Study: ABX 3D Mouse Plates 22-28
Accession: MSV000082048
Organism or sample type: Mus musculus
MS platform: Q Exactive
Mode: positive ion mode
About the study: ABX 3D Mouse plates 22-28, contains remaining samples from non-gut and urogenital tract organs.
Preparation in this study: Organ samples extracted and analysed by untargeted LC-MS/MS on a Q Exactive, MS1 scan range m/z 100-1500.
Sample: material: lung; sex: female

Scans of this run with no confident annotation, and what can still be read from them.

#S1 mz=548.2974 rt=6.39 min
[60.0449 <0.20> "C2H6NO+" | 67.0549 <0.18> "C5H7+" | 81.0701 <0.28> "C6H9+" | 86.0971 <0.12> "C5H12N+" | 88.0395 <1.00> "C3H6NO2+" | 93.0701 <0.28> "C7H9+" | 95.0856 <0.33> "C7H11+" | 98.9842 <0.32> "H4O4P+" | 104.1070 <0.24> "C5H14NO+" | 106.0499 <0.62> "C3H8NO3+" | 107.0860 <0.16> "C8H11+" | 119.0860 <0.12> "C9H11+" | 121.1015 <0.11> "C9H13+" | 155.0113 <0.16> "C3H8O5P+" | 173.0223 <0.13> | 184.0732 <0.22> "C5H15NO4P+" | 289.2536 <0.17> "C20H33O+" | 363.2900 <0.75> "C23H39O3+ loss of C3H8NO6P"]
Tentatively the lipid LPS 20:3 (C26H46NO9P, [M+H]+).

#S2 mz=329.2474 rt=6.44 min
[67.0547 <0.13> "C5H7+" | 79.0545 <0.09> "C6H7+" | 81.0701 <0.13> "C6H9+" | 91.0544 <0.18> "C7H7+" | 93.0701 <0.14> "C7H9+" | 95.0854 <0.16> "C7H11+" | 105.0701 <0.14> "C8H9+" | 117.0698 <0.27> "C9H9+" | 119.0856 <0.13> "C9H11+" | 121.1013 <0.13> "C9H13+" | 131.0855 <0.32> "C10H11+ loss of C12H22O2" | 133.1011 <0.11> "C10H13+ loss of C12H20O2" | 135.1169 <0.09> "C10H15+ loss of C12H18O2" | 145.1014 <0.26> "C11H13+ loss of C11H20O2" | 159.1173 <0.18> "C12H15+ loss of C10H18O2" | 173.1327 <0.13> "C13H17+ loss of C9H16O2" | 201.1635 <0.12> "C15H21+ loss of C7H12O2" | 329.2477 <1.00> "precursor"]
Probably FA 22:5;O, C22H34O3, as [M+H-H2O]+.

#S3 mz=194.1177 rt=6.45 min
[58.0657 <0.17> "C3H8N+ loss of C8H8O2" | 70.9420 <0.01> | 70.9584 <0.02> | 71.9296 <0.03> | 71.9522 <0.06> | 107.0490 <0.02> | 111.9685 <0.09> | 111.9842 <0.02> | 112.9668 <0.08> | 112.9787 <0.02> | 113.9634 <0.02> | 129.9789 <0.04> | 130.9668 <0.16> | 135.0441 <0.67> "C8H7O2+ loss of C3H9N" | 135.1168 <0.01> | 136.0474 <0.03> | 148.9772 <0.24> | 194.1176 <1.00> "precursor"]
Tentatively (4-carboxyphenyl)methyl-trimethylazanium, C[N+](C)(C)Cc1ccc(C(=O)O)cc1 (C11H16NO2, [M]+).
Chance of each structure for C11H16NO2 [M]+: (4-carboxyphenyl)methyl-trimethylazanium, C[N+](C)(C)Cc1ccc(C(=O)O)cc1 (0.53); none of these (0.47)

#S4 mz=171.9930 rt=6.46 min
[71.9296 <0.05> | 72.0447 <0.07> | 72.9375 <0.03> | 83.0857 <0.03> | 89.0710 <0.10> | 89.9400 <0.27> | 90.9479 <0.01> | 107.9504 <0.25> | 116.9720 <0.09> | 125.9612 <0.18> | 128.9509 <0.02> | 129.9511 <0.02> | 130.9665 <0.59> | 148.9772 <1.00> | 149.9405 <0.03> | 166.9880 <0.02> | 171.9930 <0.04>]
Likely inorganic or metal-containing ion.

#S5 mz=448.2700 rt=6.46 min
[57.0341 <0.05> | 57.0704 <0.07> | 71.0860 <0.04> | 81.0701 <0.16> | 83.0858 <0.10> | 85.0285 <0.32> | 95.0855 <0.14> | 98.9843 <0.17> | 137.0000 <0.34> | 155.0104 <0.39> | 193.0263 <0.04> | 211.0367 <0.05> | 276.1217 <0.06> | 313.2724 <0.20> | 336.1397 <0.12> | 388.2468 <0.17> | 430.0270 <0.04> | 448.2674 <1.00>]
Fragments with one fitting formula: 95.0855 C7H11+, 85.0285 C4H5O2+, 83.0858 C6H11+, 81.0701 C6H9+, 71.0860 C5H11+, 57.0704 C4H9+, 57.0341 C3H5O+. No formula scored well. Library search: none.

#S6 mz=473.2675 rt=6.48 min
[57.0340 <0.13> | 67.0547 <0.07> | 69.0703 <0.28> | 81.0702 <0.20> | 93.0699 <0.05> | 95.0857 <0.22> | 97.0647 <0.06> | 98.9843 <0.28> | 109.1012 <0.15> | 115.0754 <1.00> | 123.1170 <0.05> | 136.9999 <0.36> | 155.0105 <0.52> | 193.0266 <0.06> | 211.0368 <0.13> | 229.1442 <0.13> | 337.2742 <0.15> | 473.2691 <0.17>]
Fragments with one fitting formula: 123.1170 C9H15+, 115.0754 C6H11O2+, 109.1012 C8H13+, 97.0647 C6H9O+, 95.0857 C7H11+, 93.0699 C7H9+, 81.0702 C6H9+, 69.0703 C5H9+, 67.0547 C5H7+, 57.0340 C3H5O+. No formula scored well. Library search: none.

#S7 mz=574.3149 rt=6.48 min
[60.0814 <0.04> "C3H10N+" | 67.0547 <0.10> "C5H7+" | 79.0545 <0.04> "C6H7+" | 81.0702 <0.09> "C6H9+" | 86.0966 <0.21> "C5H12N+" | 88.0394 <0.25> "C3H6NO2+" | 93.0701 <0.05> "C7H9+" | 95.0858 <0.05> "C7H11+" | 98.9841 <0.09> "H4O4P+" | 104.1070 <0.80> "C5H14NO+" | 105.1103 <0.14> | 106.0500 <0.16> "C3H8NO3+" | 107.0856 <0.04> "C8H11+" | 119.0859 <0.04> | 125.0003 <0.09> "C2H6O4P+" | 184.0735 <1.00> "C5H15NO4P+" | 185.0769 <0.23> | 389.3067 <0.16> "C25H41O3+ loss of C3H8NO6P"]
Probably LPS 22:4, C28H48NO9P, as [M+H]+.

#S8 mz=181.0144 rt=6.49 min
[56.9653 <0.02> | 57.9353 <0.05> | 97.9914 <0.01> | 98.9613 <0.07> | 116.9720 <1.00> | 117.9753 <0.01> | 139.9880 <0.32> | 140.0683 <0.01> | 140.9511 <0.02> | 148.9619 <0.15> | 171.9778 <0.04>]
Likely inorganic or metal-containing ion.

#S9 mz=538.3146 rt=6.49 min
[57.0340 <0.06> "C3H5O+" | 75.0443 <0.04> "C3H7O2+" | 81.0699 <0.04> | 84.0809 <0.06> "C5H10N+" | 98.9844 <0.05> "H4O4P+" | 101.0235 <0.18> "C4H5O3+" | 155.0106 <0.17> "C3H8O5P+" | 173.1313 <0.03> | 175.0601 <0.20> "C7H11O5+" | 184.0734 <0.03> | 209.0196 <0.04> | 266.2843 <1.00> "C18H36N+" | 267.2880 <0.05> | 293.2264 <0.07> "C22H29+" | 311.2352 <0.06> "C15H36O4P+" | 364.2610 <0.88> "C18H39NO4P+ loss of C7H10O5" | 365.2636 <0.06> | 385.2727 <0.04>]
Tentatively the lipid PE O-20:2;O2 (C25H48NO9P, [M+H]+).

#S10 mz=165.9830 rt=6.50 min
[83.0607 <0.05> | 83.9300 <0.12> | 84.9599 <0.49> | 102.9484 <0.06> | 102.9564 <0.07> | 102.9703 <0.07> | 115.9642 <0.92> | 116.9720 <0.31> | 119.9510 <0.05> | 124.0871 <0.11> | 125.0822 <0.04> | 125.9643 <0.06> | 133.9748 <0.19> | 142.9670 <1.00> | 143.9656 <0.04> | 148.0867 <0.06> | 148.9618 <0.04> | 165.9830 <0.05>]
Likely inorganic or metal-containing ion.

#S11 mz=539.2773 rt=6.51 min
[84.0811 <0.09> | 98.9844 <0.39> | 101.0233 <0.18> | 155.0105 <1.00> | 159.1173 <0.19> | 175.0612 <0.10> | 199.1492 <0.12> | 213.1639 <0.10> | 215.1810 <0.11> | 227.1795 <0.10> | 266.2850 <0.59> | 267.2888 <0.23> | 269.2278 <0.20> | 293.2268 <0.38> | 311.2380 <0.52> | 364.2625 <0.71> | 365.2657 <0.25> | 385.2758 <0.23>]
Fragments with one fitting formula: 159.1173 C12H15+, 101.0233 C4H5O3+, 84.0811 C5H10N+. No formula scored well. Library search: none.

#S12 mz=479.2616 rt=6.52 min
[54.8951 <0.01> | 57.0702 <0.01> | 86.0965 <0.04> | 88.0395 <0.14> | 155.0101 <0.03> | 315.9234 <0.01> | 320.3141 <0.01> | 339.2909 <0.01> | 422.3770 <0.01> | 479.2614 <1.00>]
Fragments with one fitting formula: 88.0395 C3H6NO2+, 86.0965 C5H12N+, 57.0702 C4H9+. Commonly read as 86.0965 (leucine or isoleucine immonium), though other structures fit. No formula scored well. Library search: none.

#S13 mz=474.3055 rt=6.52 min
[57.0340 <0.03> | 67.0547 <0.03> | 69.0702 <0.20> "C5H9+" | 81.0700 <0.05> "C6H9+" | 85.0286 <0.03> | 95.0858 <0.05> "C7H11+" | 97.0649 <0.09> "C6H9O+" | 98.9843 <0.07> | 107.0856 <0.02> | 109.1012 <0.03> | 115.0754 <1.00> "C6H11O2+" | 116.0790 <0.03> | 136.9998 <0.09> | 155.0105 <0.13> | 211.0367 <0.03> | 229.1441 <0.10> "C12H21O4+" | 337.2757 <0.03> | 338.2792 <0.02>]
Tentatively 1,8,15,22-tetraoxacyclooctacosane-2,9,16,23-tetrone, O=C1CCCCCOC(=O)CCCCCOC(=O)CCCCCOC(=O)CCCCCO1 (C24H40O8, [M+NH4]+).
Chance of each structure for C24H40O8 [M+NH4]+: 1,8,15,22-tetraoxacyclooctacosane-2,9,16,23-tetrone, O=C1CCCCCOC(=O)CCCCCOC(=O)CCCCCOC(=O)CCCCCO1 (0.52); CC1CCCC(=O)OC(C)CCCC(=O)OC(C)CCCC(=O)OC(C)CCCC(=O)O1 (in silico) (0.04); none of these (0.44)

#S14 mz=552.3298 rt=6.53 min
[57.0341 <0.05> "C3H5O+" | 57.0706 <0.04> | 71.0497 <0.06> "C4H7O+" | 81.0701 <0.08> "C6H9+" | 87.0442 <0.36> "C4H7O2+" | 88.0398 <0.09> "C3H6NO2+" | 95.0858 <0.08> "C7H11+" | 99.0443 <0.06> "C5H7O2+" | 107.0862 <0.04> | 109.1017 <0.05> "C8H13+" | 115.0390 <0.55> "C5H7O3+" | 189.0760 <0.89> "C8H13O5+" | 190.0787 <0.04> | 266.2848 <0.64> "C18H36N+" | 364.2617 <1.00> "C18H39NO4P+ loss of C8H12O5" | 365.2640 <0.06> | 411.3102 <0.08> "C24H43O5+ loss of C2H8NO4P" | 515.4949 <0.04>]
Best ion formula, uncertain: C26H51NO9P+.

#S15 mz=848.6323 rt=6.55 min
[57.0340 <0.12> "C3H5O+" | 59.0497 <1.00> "C3H7O+" | 70.0654 <0.01> | 86.0967 <0.05> | 87.0440 <0.01> | 101.0962 <0.03> | 115.0760 <0.08> "C6H11O2+" | 117.0911 <0.35> "C6H13O2+" | 159.1381 <0.01> | 175.1330 <0.15> "C9H19O3+" | 182.1118 <0.01> | 184.0735 <0.06> | 194.9454 <0.01> | 201.2465 <0.01> | 233.1744 <0.01> | 447.3452 <0.02> | 611.6507 <0.01> | 694.7248 <0.01>]
Likely CC(O)COC(C)COC(C)COC(C)COC(C)COC(C)COC(C)COC(C)COC(C)COC(C)COC(C)COC(C)COC(C)COC(C)CO (C42H86O15, [M+NH4]+).
Chance of each structure for C42H86O15 [M+NH4]+: CC(O)COC(C)COC(C)COC(C)COC(C)COC(C)COC(C)COC(C)COC(C)COC(C)COC(C)COC(C)COC(C)COC(C)CO (0.79); none of these (0.21)

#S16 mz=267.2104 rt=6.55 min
[67.0546 <0.07> "C5H7+" | 69.0704 <0.04> "C5H9+ loss of C15H18" | 71.0858 <0.04> "C5H11+ loss of C15H16" | 109.1013 <0.03> "C8H13+ loss of C12H14" | 129.0697 <0.12> "C10H9+ loss of C10H18" | 131.0859 <0.04> "C10H11+ loss of C10H16" | 141.0698 <0.22> "C11H9+ loss of C9H18" | 155.0859 <0.11> "C12H11+ loss of C8H16" | 169.1019 <0.18> "C13H13+ loss of C7H14" | 183.1168 <0.35> "C14H15+ loss of C6H12" | 197.1325 <0.21> "C15H17+ loss of C5H10" | 199.1483 <0.08> "C15H19+ loss of C5H8" | 202.8957 <0.09> | 211.1483 <0.14> "C16H19+ loss of C4H8" | 220.9059 <0.33> | 225.1634 <0.14> "C17H21+ loss of C3H6" | 244.9826 <0.04> | 267.2108 <1.00> "precursor"]
Best ion formula, uncertain: C20H27+.

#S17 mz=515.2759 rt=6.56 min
[81.0701 <0.13> "C6H9+" | 98.9842 <0.31> "H4O4P+" | 105.0697 <0.10> "C8H9+" | 119.0855 <0.12> "C9H11+" | 121.1012 <0.14> "C9H13+" | 131.0853 <0.12> "C10H11+" | 133.1010 <0.26> "C10H13+" | 143.0855 <0.10> "C11H11+" | 147.1166 <0.12> "C11H15+" | 155.0104 <1.00> "C3H8O5P+" | 157.1017 <0.10> "C12H13+" | 161.1331 <0.11> "C12H17+" | 171.1165 <0.12> "C13H15+" | 189.1646 <0.23> "C14H21+" | 203.1795 <0.31> "C15H23+" | 269.2267 <0.92> "C20H29+" | 287.2361 <0.78> "C20H31O+" | 361.2743 <0.42> "C23H37O3+ loss of C3H7O5P"]
Best ion formula, uncertain: C26H44O8P+.

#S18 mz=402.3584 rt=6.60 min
[57.0703 <0.02> | 60.0813 <0.12> "C3H10N+" | 61.0847 <0.01> | 71.0859 <0.02> | 85.0286 <1.00> "C4H5O2+" | 85.1011 <0.01> | 86.0319 <0.25> | 87.0329 <0.04> | 144.1021 <0.02> | 145.1053 <0.01> | 240.2402 <0.02> | 283.2631 <0.30> "C18H35O2+ loss of C5H13NO2" | 284.2662 <0.02> | 342.2733 <0.05> | 343.2761 <0.02>]
Best ion formula, uncertain: C23H48NO4+.

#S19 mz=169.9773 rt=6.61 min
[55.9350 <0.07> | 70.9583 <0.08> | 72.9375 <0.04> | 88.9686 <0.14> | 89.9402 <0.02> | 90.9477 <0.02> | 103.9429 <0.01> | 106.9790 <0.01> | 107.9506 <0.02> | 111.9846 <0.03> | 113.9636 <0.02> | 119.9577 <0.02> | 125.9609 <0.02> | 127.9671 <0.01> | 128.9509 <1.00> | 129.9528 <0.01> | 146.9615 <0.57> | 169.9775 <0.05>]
Likely inorganic or metal-containing ion.

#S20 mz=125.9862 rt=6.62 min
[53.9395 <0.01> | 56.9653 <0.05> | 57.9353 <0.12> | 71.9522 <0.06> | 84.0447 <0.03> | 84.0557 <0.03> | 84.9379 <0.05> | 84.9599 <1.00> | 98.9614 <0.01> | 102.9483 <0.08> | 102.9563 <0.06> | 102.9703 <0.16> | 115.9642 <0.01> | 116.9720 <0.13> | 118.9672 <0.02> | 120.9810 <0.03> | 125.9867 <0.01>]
Likely inorganic or metal-containing ion.

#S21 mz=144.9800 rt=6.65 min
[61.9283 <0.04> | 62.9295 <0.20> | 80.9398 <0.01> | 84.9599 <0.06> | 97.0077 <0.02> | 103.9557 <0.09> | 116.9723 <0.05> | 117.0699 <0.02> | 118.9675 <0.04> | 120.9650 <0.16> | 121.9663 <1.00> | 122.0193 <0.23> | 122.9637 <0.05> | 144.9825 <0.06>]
Likely inorganic or metal-containing ion.

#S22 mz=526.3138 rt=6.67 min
[57.0704 <0.19> "C4H9+" | 60.0449 <0.13> "C2H6NO+" | 71.0858 <0.16> "C5H11+" | 81.0701 <0.08> "C6H9+" | 83.0857 <0.06> "C6H11+" | 85.1013 <0.12> "C6H13+" | 88.0394 <0.69> "C3H6NO2+" | 95.0856 <0.13> "C7H11+" | 97.1012 <0.08> "C7H13+" | 98.9842 <0.13> "H4O4P+" | 106.0499 <0.38> "C3H8NO3+" | 109.1012 <0.07> "C8H13+" | 155.0105 <0.39> "C3H8O5P+" | 173.0211 <0.08> "C3H10O6P+" | 341.3054 <1.00> "C21H41O3+ loss of C3H8NO6P" | 342.3086 <0.10> | 354.3003 <0.09> "C21H40NO3+ loss of C3H9O6P" | 421.2714 <0.10> "C21H42O6P+ loss of C3H7NO3"]
Tentatively the lipid LPS 18:0 (C24H48NO9P, [M+H]+).

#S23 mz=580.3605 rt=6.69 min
[69.0702 <0.23> "C5H9+" | 79.0546 <0.04> "C6H7+" | 81.0703 <0.04> "C6H9+" | 97.0651 <0.12> "C6H9O+" | 115.0760 <0.04> | 125.0595 <0.21> "C7H9O2+" | 143.0703 <0.67> "C7H11O3+" | 161.0813 <0.18> "C7H13O4+" | 184.0744 <0.12> "C5H15NO4P+" | 217.1074 <1.00> "C10H17O5+" | 218.1115 <0.05> | 227.9366 <0.18> | 256.9396 <0.15> | 266.2854 <0.14> "C18H36N+" | 279.0650 <0.04> | 283.9617 <0.18> | 364.2617 <0.20> "C18H39NO4P+" | 469.5030 <0.03>]
Best ion formula, uncertain: C28H55NO9P+.

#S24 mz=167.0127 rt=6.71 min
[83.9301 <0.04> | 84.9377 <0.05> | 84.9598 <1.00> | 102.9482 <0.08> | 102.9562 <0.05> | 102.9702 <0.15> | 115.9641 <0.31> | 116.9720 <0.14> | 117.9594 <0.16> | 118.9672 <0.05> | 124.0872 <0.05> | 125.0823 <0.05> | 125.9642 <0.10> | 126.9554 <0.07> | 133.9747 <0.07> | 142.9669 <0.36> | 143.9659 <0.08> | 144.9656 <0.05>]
Likely inorganic or metal-containing ion.

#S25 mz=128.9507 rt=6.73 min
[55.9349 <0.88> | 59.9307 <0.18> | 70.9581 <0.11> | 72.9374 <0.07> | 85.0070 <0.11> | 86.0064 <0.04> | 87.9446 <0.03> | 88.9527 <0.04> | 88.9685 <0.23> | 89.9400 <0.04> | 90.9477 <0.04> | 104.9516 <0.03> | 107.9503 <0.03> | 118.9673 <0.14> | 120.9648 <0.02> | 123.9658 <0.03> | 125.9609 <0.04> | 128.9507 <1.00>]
Likely inorganic or metal-containing ion.
